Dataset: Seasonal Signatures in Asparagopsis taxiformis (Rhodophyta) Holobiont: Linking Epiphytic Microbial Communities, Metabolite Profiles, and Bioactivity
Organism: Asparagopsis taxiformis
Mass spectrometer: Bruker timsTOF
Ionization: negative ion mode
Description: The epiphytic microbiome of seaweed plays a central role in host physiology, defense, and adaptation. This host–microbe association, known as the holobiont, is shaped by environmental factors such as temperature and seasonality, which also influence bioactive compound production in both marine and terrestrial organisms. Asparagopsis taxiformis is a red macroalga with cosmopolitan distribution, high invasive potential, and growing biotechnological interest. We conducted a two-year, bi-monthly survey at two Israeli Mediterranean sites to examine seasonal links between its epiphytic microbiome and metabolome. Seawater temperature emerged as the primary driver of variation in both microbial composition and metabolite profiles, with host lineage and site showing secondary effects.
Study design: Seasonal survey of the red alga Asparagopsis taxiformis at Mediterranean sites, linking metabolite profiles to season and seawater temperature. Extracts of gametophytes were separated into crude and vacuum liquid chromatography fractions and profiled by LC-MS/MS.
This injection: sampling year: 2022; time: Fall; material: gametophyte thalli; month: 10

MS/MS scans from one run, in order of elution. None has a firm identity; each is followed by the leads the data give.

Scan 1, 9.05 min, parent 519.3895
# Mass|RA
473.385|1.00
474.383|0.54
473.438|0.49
Ion formula C28H55O8-; adduct and structure open. A better scan would help confirm this. Much of the strong signal is not assigned to this ion.

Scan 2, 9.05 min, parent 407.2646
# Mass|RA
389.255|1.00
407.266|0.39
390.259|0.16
Ion formula C20H39O8-; adduct and structure open. A better scan would help confirm this. Estimated probability 0.91.
Peaks:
- 407.266: C20H39O8- (precursor)
- 389.255: C20H37O7- (H2O lost)

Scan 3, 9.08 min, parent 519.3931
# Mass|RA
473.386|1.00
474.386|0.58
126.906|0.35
Ion formula C28H55O8-; adduct and structure open. A better scan would help confirm this. Estimated probability 0.96.
Peaks:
- 473.386: C27H53O6- (CH2O2 lost)
